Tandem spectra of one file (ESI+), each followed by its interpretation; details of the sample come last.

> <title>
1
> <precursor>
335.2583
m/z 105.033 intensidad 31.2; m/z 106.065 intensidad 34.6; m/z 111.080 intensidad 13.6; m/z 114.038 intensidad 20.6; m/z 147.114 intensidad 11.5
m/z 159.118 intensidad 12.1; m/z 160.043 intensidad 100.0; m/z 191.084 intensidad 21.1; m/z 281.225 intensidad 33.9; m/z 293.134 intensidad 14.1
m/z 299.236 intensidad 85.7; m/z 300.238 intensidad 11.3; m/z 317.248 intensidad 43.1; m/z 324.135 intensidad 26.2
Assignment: C21H35O3+; most likely C21H34O3 as [M+H]+. No structure assigned. Some main peaks are unassigned, so the spectrum may be mixed. Observed at 4.7 min.

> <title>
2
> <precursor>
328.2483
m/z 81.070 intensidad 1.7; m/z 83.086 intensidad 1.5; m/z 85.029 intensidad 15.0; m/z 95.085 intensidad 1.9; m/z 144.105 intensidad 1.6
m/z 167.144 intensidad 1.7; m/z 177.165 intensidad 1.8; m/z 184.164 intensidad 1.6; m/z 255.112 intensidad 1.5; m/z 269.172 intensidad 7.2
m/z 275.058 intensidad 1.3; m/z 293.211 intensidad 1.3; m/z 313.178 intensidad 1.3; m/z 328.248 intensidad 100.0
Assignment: Tentative composition C18H34NO4+. Likely class: Fatty Acyls. Observed at 5.1 min.
Assigned peaks: 81.070 C6H9+ | 83.086 C6H11+ | 85.029 C4H5O2+ | 95.085 C7H11+ | 167.144 C11H19O+ | 177.165 C13H21+ | 269.172 C15H25O4+ | 293.211 C18H29O3+ | 328.248 C18H34NO4+ (precursor)

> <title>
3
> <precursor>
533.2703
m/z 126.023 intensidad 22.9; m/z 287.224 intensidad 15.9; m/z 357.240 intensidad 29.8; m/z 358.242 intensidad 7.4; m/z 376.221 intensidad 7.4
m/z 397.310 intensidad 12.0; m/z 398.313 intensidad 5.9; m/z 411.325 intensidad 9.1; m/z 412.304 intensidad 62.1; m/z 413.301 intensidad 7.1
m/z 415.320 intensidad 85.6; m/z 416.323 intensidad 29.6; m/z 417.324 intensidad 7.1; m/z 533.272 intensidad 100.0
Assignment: Tentative composition C27H42NaO9+. A better scan would help confirm this. Some main peaks are unassigned, so the spectrum may be mixed. Observed at 4.7 min.

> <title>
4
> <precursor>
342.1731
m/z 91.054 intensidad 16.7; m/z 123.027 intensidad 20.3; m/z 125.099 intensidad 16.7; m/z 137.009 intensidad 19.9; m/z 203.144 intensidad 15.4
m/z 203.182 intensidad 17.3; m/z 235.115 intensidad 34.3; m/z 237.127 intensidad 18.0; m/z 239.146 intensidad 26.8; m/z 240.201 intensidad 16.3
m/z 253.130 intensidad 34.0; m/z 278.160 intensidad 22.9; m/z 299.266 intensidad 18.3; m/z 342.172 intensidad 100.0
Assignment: No annotation. Observed at 5.0 min.

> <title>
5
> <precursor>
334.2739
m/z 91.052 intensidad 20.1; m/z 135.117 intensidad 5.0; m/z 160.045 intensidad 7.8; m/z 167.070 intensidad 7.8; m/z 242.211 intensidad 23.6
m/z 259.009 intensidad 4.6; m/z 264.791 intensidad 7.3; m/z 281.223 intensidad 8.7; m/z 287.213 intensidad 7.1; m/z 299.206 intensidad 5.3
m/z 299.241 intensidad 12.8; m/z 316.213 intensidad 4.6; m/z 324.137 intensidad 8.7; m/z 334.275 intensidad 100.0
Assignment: Tentative composition C21H36NO2+. Observed at 4.8 min.

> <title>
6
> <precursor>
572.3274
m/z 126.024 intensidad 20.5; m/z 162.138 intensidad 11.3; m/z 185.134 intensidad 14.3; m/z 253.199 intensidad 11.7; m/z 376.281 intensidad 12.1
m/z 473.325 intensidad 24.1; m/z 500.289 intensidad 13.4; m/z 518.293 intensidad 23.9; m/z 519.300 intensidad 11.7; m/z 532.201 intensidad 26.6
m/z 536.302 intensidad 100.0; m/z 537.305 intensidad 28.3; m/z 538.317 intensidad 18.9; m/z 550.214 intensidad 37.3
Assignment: Neutral losses: 2 H2O to 536.302, 3 H2O to 518.293. Observed at 4.4 min.

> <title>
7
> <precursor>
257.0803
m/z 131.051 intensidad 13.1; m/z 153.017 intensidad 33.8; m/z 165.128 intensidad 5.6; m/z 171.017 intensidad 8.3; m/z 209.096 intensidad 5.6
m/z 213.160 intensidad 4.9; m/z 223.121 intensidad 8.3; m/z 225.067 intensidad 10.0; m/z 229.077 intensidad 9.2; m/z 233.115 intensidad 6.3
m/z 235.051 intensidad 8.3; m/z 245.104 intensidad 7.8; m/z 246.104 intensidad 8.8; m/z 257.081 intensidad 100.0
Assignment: Tentatively Pinocembrin, O=C1CC(c2ccccc2)Oc2cc(O)cc(O)c21 or a related isomer (C15H12O4, [M+H]+). Observed at 5.5 min.

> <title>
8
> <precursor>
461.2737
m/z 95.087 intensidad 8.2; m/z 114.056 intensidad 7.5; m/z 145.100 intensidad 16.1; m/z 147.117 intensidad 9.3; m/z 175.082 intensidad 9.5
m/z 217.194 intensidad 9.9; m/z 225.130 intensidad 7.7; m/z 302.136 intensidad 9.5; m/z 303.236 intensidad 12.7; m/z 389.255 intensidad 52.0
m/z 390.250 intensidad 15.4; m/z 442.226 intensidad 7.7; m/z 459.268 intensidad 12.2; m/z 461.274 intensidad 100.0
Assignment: Tentative composition C21H42NaO9+. Another ion of the same compound would help confirm this. Observed at 4.7 min.

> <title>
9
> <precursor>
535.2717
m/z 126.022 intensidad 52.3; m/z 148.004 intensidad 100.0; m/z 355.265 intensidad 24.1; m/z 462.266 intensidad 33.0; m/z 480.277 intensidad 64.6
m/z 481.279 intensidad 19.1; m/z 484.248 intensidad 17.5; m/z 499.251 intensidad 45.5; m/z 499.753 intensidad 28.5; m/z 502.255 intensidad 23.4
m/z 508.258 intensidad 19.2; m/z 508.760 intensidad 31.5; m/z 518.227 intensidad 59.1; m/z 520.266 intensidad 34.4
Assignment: Neutral losses: HCN to 508.258, 2 H2O to 499.251. Observed at 3.8 min.

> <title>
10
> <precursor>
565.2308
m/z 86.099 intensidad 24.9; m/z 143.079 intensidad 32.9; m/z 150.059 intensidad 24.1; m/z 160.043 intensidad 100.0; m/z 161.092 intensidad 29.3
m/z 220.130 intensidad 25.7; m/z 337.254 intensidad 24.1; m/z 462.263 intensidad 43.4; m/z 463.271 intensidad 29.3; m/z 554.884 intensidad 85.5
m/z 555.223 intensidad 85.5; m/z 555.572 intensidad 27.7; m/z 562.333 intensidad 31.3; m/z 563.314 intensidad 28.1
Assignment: Unassigned. Observed at 4.2 min.

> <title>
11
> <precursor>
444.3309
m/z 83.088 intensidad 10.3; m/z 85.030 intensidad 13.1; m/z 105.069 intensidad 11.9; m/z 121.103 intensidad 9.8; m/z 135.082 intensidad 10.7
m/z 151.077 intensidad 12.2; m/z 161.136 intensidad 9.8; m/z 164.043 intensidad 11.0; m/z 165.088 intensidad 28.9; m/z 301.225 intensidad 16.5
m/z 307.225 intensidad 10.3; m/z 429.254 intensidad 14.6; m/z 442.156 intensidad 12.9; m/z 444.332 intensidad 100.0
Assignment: Small ions: 121.103 C9H13+, 85.030 C4H5O2+. Observed at 6.0 min.

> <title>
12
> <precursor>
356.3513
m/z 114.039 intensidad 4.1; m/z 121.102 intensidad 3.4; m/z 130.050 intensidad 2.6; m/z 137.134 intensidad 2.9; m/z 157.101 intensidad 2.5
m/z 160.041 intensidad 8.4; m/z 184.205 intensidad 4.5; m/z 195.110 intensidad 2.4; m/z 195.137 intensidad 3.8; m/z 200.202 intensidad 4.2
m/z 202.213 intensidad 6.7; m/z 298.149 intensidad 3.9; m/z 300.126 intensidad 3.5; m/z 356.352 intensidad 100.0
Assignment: Tentative composition C22H46NO2+. A better scan would help confirm this. Observed at 4.7 min.

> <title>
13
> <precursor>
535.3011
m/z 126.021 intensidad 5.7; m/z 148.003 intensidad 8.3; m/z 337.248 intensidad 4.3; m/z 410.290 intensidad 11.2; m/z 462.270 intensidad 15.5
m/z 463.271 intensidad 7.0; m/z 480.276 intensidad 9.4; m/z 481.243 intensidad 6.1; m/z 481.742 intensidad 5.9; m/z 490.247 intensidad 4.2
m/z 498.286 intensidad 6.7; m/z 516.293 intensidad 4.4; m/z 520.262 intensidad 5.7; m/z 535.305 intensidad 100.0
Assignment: Tentative composition C25H47N2O8S+. A better scan would help confirm this. Observed at 4.5 min.
Candidates for C25H46N2O8S [M+H]+, with the chance of each: 0.13 C[N+](C)(C)CC(CC(=O)[O-])OC(=O)CCCCCCCC=CCCCCCC(=O)NCCS(=O)(=O)O (in silico) | 0.87 not listed
Assigned peaks: 126.021 C2H8NO3S+ | 490.247 C23H40NO8S+ | 535.305 C25H47N2O8S+ (precursor)

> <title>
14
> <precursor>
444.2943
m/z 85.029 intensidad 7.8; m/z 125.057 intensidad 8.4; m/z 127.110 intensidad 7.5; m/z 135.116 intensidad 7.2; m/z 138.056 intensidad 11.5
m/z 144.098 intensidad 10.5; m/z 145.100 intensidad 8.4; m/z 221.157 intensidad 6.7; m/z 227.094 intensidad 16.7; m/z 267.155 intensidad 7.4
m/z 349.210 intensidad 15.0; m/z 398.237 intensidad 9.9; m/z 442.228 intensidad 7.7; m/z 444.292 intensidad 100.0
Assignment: Small ions: 85.029 C4H5O2+. Observed at 4.8 min.

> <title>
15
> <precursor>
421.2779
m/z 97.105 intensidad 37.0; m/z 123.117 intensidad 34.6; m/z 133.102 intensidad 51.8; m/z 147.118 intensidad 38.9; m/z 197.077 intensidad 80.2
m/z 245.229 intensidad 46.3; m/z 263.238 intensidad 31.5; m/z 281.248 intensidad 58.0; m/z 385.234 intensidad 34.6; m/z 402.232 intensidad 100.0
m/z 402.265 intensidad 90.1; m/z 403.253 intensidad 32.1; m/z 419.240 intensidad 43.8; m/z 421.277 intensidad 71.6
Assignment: Small ions: 123.117 C9H15+. Observed at 5.8 min.

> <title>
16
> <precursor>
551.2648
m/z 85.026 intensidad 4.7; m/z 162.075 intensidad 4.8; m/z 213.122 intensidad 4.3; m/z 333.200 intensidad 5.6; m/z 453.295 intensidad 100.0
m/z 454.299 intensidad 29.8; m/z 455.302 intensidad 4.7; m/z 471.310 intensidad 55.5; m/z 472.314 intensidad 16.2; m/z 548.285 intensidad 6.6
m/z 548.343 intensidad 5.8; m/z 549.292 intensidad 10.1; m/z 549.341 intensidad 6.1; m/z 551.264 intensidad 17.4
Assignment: Tentative composition C27H44NaO8S+. Likely class: Steroids and steroid derivatives. Observed at 5.6 min.
Assigned peaks: 85.026 C2H6NaO2+ | 333.200 C18H30NaO4+ | 453.295 C27H42NaO4+ | 471.310 C27H44NaO5+ | 551.264 C27H44NaO8S+ (precursor)

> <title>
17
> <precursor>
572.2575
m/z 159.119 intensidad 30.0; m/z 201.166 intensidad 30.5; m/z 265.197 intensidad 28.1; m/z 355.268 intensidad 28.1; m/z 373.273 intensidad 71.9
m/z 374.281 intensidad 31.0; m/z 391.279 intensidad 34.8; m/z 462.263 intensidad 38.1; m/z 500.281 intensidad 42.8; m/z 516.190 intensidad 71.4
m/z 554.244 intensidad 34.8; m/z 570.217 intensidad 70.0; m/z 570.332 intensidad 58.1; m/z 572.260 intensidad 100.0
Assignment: Neutral losses: H2O to 554.244, C4H8 to 516.190. Observed at 4.5 min.

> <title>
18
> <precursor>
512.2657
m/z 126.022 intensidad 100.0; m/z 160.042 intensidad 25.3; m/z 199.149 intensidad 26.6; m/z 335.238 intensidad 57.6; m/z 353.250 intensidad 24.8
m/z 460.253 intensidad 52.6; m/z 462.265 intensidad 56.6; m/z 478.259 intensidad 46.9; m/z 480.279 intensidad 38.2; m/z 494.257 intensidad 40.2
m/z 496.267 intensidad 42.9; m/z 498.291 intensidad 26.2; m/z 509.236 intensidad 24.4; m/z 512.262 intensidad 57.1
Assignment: Tentative composition C26H42NO7S+. A better scan would help confirm this. Observed at 4.2 min.
Assigned peaks: 126.022 C2H8NO3S+ | 160.042 C6H10NO2S+ | 494.257 C26H40NO6S+ | 512.262 C26H42NO7S+ (precursor)

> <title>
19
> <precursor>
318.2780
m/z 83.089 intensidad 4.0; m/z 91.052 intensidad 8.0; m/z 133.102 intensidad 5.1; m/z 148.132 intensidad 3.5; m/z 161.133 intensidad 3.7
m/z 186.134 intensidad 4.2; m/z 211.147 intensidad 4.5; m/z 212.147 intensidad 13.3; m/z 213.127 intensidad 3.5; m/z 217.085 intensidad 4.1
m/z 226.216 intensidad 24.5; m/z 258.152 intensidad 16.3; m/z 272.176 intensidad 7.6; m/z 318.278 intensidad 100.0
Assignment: Tentative composition C21H36NO+. A better scan would help confirm this. Observed at 5.0 min.

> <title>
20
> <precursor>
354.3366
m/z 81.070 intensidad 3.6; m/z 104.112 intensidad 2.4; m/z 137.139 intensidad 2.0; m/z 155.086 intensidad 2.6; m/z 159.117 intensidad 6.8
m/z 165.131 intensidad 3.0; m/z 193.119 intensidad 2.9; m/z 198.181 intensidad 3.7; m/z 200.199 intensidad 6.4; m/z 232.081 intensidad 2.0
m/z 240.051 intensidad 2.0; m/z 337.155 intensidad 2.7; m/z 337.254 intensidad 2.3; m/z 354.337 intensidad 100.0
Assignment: Tentative composition C22H44NO2+. A better scan would help confirm this. Observed at 4.8 min.

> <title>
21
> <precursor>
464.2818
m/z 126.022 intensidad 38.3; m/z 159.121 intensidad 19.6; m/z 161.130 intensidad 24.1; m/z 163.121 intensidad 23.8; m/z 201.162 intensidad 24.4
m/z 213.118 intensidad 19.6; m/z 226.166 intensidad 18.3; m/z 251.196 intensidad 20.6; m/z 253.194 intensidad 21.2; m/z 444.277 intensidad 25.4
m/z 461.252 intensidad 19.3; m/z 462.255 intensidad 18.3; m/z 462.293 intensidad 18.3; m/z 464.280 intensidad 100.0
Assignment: Tentative composition C26H42NO4S+. A better scan would help confirm this. Observed at 5.1 min.
Assigned peaks: 126.022 C2H8NO3S+ | 159.121 C9H19S+ | 201.162 C15H21+ | 253.194 C19H25+ | 464.280 C26H42NO4S+ (precursor)

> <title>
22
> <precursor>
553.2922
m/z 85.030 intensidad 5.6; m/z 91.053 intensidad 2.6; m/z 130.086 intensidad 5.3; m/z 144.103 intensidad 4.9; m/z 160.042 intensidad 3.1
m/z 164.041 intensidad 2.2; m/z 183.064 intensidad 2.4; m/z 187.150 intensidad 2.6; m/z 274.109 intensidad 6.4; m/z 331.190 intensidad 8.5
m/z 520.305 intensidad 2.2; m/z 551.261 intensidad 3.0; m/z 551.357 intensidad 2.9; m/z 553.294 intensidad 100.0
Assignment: Small ions: 85.030 C4H5O2+. Observed at 5.2 min.

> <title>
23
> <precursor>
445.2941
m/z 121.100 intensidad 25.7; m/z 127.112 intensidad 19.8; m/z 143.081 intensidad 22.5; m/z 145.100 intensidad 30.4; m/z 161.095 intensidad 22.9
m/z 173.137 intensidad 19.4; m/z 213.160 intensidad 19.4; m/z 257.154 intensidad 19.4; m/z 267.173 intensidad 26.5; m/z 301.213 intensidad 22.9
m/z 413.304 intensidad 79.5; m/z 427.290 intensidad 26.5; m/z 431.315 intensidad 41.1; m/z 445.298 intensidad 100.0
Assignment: Tentative composition C27H41O5+. Observed at 4.9 min.

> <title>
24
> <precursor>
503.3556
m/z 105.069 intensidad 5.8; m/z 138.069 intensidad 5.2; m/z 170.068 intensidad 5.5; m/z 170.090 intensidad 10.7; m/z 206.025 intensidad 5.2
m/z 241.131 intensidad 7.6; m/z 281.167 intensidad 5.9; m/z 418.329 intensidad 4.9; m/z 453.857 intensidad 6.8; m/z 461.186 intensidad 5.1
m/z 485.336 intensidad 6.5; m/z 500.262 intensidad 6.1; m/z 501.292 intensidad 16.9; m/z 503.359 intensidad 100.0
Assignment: Not annotated. Observed at 6.8 min.

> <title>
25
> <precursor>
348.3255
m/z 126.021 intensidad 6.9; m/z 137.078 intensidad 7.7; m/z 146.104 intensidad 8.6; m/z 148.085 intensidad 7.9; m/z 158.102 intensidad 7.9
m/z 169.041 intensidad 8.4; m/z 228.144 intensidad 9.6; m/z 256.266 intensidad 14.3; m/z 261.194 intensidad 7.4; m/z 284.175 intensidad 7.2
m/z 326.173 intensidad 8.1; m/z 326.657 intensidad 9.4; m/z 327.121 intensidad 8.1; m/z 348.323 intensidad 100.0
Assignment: Tentative composition C23H42NO+. A better scan would help confirm this. Observed at 5.8 min.

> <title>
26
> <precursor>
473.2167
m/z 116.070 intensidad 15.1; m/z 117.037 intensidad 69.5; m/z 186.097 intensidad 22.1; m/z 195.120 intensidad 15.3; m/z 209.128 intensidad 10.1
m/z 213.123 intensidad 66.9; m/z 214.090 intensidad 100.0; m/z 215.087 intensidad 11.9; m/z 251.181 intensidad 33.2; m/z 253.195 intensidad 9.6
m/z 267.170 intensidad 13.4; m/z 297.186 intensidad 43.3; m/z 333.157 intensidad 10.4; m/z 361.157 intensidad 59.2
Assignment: Tentative composition C26H33O8+. A better scan would help confirm this. Some main peaks are unassigned, so the spectrum may be mixed. Observed at 4.4 min.

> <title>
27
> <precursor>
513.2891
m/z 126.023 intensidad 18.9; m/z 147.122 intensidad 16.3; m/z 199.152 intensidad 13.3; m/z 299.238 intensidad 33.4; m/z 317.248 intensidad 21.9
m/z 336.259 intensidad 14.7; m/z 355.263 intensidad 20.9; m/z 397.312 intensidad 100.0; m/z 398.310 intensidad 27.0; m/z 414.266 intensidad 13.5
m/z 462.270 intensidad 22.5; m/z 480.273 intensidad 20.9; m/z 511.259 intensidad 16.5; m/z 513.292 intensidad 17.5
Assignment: Tentative composition C27H45O7S+. Observed at 4.8 min.
Candidates for C27H44O7S [M+H]+, with the chance of each: 0.07 CC(C)C(O)C(=O)CC(C)C1CCC2C3CC(O)C4CC(OS(=O)(=O)O)CCC4(C)C3=CCC12C | 0.04 CC(CC(=O)CC(C)(C)O)C1CCC2C3CC(O)C4CC(OS(=O)(=O)O)CCC4(C)C3=CCC12C | 0.89 not listed
Assigned peaks: 199.152 C12H23S+ | 397.312 C24H45O2S+ | 513.292 C27H45O7S+ (precursor)

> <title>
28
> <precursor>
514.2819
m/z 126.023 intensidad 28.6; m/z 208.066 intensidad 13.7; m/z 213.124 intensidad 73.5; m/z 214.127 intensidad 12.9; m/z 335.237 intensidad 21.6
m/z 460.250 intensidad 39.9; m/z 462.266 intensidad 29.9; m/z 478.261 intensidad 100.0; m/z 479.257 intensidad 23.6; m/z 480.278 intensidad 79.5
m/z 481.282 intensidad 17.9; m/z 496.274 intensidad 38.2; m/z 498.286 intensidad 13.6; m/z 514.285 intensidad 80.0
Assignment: C26H44NO7S+; most likely C26H43NO7S as [M+H]+. No structure assigned. Observed at 3.7 min.

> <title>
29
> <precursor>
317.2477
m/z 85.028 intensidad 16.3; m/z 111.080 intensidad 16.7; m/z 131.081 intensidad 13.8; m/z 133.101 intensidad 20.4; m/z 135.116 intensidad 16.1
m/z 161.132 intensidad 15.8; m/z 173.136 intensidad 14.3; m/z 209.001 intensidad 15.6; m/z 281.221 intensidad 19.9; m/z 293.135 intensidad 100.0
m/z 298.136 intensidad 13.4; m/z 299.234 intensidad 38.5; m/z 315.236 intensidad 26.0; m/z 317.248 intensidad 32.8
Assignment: Tentative composition C21H33O2+. Some main peaks are unassigned, so the spectrum may be mixed. Observed at 4.7 min.

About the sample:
Sample origin: Mus musculus
Mass spectrometer: maXis
Study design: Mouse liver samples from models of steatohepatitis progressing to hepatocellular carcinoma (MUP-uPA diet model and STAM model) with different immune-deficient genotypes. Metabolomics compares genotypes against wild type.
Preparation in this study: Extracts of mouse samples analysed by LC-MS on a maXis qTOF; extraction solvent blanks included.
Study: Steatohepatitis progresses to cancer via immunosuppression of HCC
Tags: HCC, NAFLD, NASH
MassIVE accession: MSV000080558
